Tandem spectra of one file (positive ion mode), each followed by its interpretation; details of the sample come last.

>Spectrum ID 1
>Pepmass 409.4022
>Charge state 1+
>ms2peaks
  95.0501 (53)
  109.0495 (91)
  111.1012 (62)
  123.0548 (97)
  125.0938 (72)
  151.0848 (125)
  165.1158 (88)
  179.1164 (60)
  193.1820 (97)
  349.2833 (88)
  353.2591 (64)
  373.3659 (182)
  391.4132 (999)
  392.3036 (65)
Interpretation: Composition C27H53O2+; not identified further. This scan alone may not settle the call. Much of the strong signal is not assigned to this ion. RT = 35.3 min

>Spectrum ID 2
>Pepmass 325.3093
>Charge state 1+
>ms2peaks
  95.0854 (766) C7H11+
  97.1011 (866) C7H13+
  109.1008 (710) C8H13+
  111.1167 (539) C8H15+
  123.1167 (625) C9H15+
  135.0795 (455)
  282.3152 (841)
  283.3178 (999)
  307.2981 (672) C21H39O+ (loss of H2O)
Interpretation: Likely formula C21H40O2 ([M+H]+, ion C21H41O2+). Confidence 0.71. RT = 34.7 min

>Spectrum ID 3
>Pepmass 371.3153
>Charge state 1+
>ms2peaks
  95.0853 (999) C7H11+
  96.0888 (342)
  97.1010 (975) C7H13+
  98.1044 (480)
  109.1010 (742) C8H13+
  110.1043 (342)
  111.1167 (459) C8H15+
  112.1200 (256)
  113.0957 (232) C7H13O+
  123.1167 (286) C9H15+
  329.3239 (349)
  335.3125 (352)
  341.3593 (243)
  353.3247 (274)
Interpretation: Ion formula probably C22H43O4+. This scan alone may not settle the call. Confidence 0.74. RT = 33.2 min.
Structure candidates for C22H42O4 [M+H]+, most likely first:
- Di(2-ethylhexyl) adipate, CCCCC(CC)COC(=O)CCCCC(=O)OCC(CC)CCCC: 0.09
- 6-hexadecoxy-6-oxohexanoic acid, CCCCCCCCCCCCCCCCOC(=O)CCCCC(=O)O: 0.06
- 6-(2-hexyldecoxy)-6-oxohexanoic acid, CCCCCCCCC(CCCCCC)COC(=O)CCCCC(=O)O: 0.03
- something else: 0.82

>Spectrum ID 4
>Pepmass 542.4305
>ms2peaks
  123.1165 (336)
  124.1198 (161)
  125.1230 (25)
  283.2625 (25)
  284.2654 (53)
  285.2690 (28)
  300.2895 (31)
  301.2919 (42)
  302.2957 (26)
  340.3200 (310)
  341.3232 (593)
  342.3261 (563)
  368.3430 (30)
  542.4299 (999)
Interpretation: Ion formula probably C31H58NO6+. The selected precursor is its M+2 isotope peak. Confidence 0.52. RT = 33.6 min

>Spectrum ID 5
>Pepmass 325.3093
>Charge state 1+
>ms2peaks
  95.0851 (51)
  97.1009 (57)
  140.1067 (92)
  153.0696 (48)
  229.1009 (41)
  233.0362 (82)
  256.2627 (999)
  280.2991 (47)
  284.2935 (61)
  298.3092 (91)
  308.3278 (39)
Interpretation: Ion formula probably C21H41O2+. Another ion of the same compound would help confirm this. Much of the strong signal is not assigned to this ion. RT = 34.5 min

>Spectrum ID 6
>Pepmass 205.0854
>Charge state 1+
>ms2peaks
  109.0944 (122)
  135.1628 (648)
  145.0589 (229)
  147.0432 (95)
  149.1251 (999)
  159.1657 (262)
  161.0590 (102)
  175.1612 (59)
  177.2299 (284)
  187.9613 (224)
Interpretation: Ion formula probably C12H13O3+. This scan alone may not settle the call. Much of the strong signal is not assigned to this ion. RT = 33.7 min

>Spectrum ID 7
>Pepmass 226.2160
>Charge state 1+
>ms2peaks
  100.1119 (137) C6H14N+ (loss of C8H14O)
  111.0915 (9)
  123.1165 (36) C9H15+ (loss of C5H13NO)
  141.1270 (41) C9H17O+ (loss of C5H11N)
  143.1174 (10)
  150.1273 (34)
  155.1174 (10)
  166.0836 (8)
  166.1585 (16) C11H20N+ (loss of C3H8O)
  167.1537 (143)
  168.1741 (8) C11H22N+ (loss of C3H6O)
  180.1376 (9)
  208.1686 (9)
  226.2159 (999) precursor
Interpretation: Ion formula probably C14H28NO+. The call may need more than this one scan. Confidence 0.84. RT = 34.6 min

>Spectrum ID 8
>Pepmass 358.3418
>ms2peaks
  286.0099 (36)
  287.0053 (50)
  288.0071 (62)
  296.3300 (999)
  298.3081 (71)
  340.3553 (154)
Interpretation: Ion formula probably C20H44N3O2+. This scan alone may not settle the call. RT = 35.2 min

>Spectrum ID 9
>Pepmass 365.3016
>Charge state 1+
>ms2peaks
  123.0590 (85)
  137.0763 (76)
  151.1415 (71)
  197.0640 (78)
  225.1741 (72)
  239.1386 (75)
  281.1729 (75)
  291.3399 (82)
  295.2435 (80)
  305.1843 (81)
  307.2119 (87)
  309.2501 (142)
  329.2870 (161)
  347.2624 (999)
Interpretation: Composition C23H41O3+; not identified further. This scan alone may not settle the call. Much of the strong signal is not assigned to this ion. RT = 34.3 min

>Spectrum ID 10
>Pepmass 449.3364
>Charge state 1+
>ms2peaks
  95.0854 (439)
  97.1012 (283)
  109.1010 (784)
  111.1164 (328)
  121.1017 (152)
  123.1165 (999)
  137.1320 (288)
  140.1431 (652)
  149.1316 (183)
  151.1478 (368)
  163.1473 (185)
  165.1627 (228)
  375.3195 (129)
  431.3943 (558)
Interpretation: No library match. Tentative formulas, best first: C26H45N2O4+ (score 0.68, explains 93%). Top candidate: [M+H]+ of C26H44N2O4. Under C26H45N2O4+: fragment formulas: 165.1627 C12H21+, 163.1473 C12H19+, 151.1478 C11H19+, 149.1316 C11H17+, 140.1431 C9H18N+, 137.1320 C10H17+, 123.1165 C9H15+, 121.1017 C9H13+, 111.1164 C8H15+, 109.1010 C8H13+, 97.1012 C7H13+, 95.0854 C7H11+. RT = 34.0 min

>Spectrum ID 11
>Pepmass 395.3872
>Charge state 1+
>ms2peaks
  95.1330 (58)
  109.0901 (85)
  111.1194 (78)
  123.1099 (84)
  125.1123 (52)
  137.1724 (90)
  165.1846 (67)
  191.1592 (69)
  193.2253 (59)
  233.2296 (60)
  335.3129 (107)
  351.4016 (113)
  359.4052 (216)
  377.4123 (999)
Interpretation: Composition C26H51O2+; not identified further. This scan alone may not settle the call. Much of the strong signal is not assigned to this ion. RT = 33.5 min

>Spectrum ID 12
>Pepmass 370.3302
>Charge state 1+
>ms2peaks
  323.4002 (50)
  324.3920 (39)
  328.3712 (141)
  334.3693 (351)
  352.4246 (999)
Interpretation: Composition C22H44NO3+; not identified further. This scan alone may not settle the call. Much of the strong signal is not assigned to this ion. RT = 33.2 min

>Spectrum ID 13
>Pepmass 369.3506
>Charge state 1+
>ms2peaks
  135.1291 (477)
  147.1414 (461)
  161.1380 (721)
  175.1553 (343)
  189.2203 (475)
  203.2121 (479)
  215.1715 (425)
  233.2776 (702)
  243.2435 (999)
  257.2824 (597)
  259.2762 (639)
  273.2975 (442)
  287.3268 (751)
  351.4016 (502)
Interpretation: Composition C27H45+; not identified further. This scan alone may not settle the call. Much of the strong signal is not assigned to this ion. RT = 34.5 min

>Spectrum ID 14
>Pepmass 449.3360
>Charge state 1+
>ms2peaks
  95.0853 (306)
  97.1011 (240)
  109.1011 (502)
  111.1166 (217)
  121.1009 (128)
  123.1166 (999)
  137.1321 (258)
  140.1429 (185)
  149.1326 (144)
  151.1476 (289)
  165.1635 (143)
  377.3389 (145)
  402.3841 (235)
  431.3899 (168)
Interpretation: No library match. Tentative formulas, best first: C26H45N2O4+ (score 0.55, explains 86%). Top candidate: [M+H]+ of C26H44N2O4. Under C26H45N2O4+: main product ions: 377.3389 C25H45O2+, 165.1635 C12H21+, 151.1476 C11H19+, 149.1326 C11H17+, 140.1429 C9H18N+, 137.1321 C10H17+, 123.1166 C9H15+, 121.1009 C9H13+, 111.1166 C8H15+, 109.1011 C8H13+, 97.1011 C7H13+, 95.0853 C7H11+. RT = 35.1 min

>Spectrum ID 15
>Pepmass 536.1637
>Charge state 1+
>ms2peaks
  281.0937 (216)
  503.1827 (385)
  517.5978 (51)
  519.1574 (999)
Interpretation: Likely siloxane background ion. This scan alone may not settle the call. Confidence 0.93. RT = 35.1 min

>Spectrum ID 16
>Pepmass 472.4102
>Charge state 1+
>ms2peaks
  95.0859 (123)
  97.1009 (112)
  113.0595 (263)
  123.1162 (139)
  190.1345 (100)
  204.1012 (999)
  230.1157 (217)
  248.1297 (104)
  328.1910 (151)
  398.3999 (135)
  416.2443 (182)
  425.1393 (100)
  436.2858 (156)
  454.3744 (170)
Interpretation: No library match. No confident formula. Fragments with one fitting formula: 123.1162 C9H15+, 113.0595 C6H9O2+, 97.1009 C7H13+, 95.0859 C7H11+. RT = 34.3 min

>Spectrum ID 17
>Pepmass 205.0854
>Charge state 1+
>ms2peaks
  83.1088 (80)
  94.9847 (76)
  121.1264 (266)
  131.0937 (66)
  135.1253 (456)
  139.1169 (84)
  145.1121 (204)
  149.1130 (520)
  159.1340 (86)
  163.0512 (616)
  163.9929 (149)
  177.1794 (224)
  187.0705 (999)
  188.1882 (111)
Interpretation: Composition C12H13O3+; not identified further. This scan alone may not settle the call. Much of the strong signal is not assigned to this ion. RT = 35.0 min

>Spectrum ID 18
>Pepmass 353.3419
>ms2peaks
  95.0855 (438) C7H11+
  97.1010 (579) C7H13+
  109.1010 (999) C8H13+
  111.1168 (661) C8H15+
  123.1166 (665) C9H15+
  125.0954 (247) C8H13O+
  125.1323 (296) C9H17+
  135.1164 (269) C10H15+
  137.1320 (265) C10H17+
  149.1322 (528) C11H17+
  151.1479 (295) C11H19+
  265.1404 (363)
  317.3195 (304) C23H41+ (loss of 2 H2O)
  335.3315 (380) C23H43O+ (loss of H2O)
Interpretation: Likely formula C23H44O2 ([M+H]+, ion C23H45O2+). Confidence 0.88. RT = 33.8 min

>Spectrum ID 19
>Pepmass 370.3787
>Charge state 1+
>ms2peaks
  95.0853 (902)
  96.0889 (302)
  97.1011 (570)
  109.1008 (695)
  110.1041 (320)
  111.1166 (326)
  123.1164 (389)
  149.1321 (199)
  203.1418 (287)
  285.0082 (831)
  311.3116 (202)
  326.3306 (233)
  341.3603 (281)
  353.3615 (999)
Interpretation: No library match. No confident formula. Fragments with one fitting formula: 149.1321 C11H17+, 123.1164 C9H15+, 111.1166 C8H15+, 109.1008 C8H13+, 97.1011 C7H13+, 95.0853 C7H11+. RT = 35.0 min

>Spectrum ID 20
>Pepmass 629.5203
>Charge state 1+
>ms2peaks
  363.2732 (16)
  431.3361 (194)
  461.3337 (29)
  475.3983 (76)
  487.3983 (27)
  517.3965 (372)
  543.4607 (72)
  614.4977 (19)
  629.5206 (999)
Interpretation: Likely inorganic or metal-containing ion. This scan alone may not settle the call. Confidence 0.78. RT = 34.2 min

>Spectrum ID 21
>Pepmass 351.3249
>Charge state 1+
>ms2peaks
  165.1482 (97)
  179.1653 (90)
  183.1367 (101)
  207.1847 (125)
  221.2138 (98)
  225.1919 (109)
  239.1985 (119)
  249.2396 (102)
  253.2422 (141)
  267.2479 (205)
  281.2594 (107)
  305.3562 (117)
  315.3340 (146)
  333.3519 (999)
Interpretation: Composition C23H43O2+; not identified further. This scan alone may not settle the call. Much of the strong signal is not assigned to this ion. RT = 34.1 min

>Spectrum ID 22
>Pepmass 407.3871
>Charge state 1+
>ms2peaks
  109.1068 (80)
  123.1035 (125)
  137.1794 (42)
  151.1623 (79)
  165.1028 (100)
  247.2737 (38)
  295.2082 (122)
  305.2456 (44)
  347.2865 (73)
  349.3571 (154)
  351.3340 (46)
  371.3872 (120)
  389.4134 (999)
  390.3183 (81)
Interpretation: Composition C27H51O2+; not identified further. This scan alone may not settle the call. Much of the strong signal is not assigned to this ion. RT = 33.9 min

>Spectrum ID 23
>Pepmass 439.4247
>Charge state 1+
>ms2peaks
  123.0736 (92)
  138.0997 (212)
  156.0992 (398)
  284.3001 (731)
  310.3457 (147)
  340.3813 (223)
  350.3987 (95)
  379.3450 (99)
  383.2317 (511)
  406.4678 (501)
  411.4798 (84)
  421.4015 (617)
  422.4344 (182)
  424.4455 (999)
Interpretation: Composition C27H55N2O2+; not identified further. This scan alone may not settle the call. Much of the strong signal is not assigned to this ion. RT = 35.3 min

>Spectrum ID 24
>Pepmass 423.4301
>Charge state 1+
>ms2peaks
  98.0963 (77) C6H12N+
  99.0915 (872) C5H11N2+
  112.0755 (46) C6H10NO+
  123.1165 (213) C9H15+
  140.1429 (762) C9H18N+
  155.1538 (137) C9H19N2+
  169.1330 (45) C9H17N2O+
  183.1485 (37) C10H19N2O+
  284.2942 (37) C18H38NO+ (loss of C9H17N)
  350.3407 (67) C23H44NO+ (loss of C4H11N)
  377.3767 (83) C26H49O+ (loss of CH6N2)
  381.2667 (64)
  405.3722 (107)
  423.4295 (999) precursor
Interpretation: Likely formula C27H54N2O ([M+H]+, ion C27H55N2O+). Confidence 0.82. RT = 34.2 min.
Structure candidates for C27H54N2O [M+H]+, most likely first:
- N-(2,2,6,6-tetramethylpiperidin-4-yl)octadecanamide, CCCCCCCCCCCCCCCCCC(=O)NC1CC(C)(C)NC(C)(C)C1: 0.46
- something else: 0.54

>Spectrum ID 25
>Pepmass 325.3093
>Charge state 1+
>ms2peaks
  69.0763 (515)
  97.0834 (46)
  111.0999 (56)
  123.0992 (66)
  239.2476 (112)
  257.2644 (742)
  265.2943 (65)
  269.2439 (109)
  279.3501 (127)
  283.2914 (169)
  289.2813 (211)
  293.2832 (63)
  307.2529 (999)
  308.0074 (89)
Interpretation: Ion formula probably C21H41O2+. This scan alone may not settle the call. Much of the strong signal is not assigned to this ion. RT = 34.7 min

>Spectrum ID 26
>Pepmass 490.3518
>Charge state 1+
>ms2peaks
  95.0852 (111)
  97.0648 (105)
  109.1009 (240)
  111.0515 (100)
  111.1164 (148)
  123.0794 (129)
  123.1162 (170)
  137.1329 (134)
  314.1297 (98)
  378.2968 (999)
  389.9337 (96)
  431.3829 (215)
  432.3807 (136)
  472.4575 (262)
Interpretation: Ion formula probably C29H48NO5+. This scan alone may not settle the call. RT = 33.7 min

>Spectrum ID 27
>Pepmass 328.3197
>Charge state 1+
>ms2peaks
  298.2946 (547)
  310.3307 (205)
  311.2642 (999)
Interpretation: Composition C20H42NO2+; not identified further. Much of the strong signal is not assigned to this ion. RT = 35.3 min

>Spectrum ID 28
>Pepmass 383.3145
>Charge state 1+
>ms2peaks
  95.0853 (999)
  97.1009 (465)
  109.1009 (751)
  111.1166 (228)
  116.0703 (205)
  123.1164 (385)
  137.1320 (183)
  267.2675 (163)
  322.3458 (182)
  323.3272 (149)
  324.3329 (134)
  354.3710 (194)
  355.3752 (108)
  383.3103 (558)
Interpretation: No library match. No confident formula. Fragments with one fitting formula: 137.1320 C10H17+, 123.1164 C9H15+, 116.0703 C5H10NO2+, 111.1166 C8H15+, 109.1009 C8H13+, 97.1009 C7H13+, 95.0853 C7H11+. RT = 33.8 min

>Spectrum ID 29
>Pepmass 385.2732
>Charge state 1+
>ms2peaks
  91.0541 (788) C7H7+
  93.0697 (691) C7H9+
  95.0853 (512) C7H11+
  105.0697 (590) C8H9+
  107.0853 (402) C8H11+
  117.0696 (351) C9H9+
  119.0852 (594) C9H11+
  131.0851 (466) C10H11+
  133.1008 (321) C10H13+
  145.1008 (309) C11H13+
  298.3095 (410)
  323.3297 (999)
  324.3321 (569)
  343.3390 (614)
Interpretation: Composition C25H37O3+; not identified further. Confidence 1.00. RT = 35.6 min

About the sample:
Species: Homo sapiens
Mass spectrometer: LTQ Orbitrap Velos
Study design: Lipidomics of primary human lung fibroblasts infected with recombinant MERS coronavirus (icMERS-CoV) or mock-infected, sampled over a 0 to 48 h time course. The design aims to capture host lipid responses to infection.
Treatment: mock infection (control)
Method: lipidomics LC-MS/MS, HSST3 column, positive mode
Time: 24 h
Material: primary lung fibroblasts
Dataset: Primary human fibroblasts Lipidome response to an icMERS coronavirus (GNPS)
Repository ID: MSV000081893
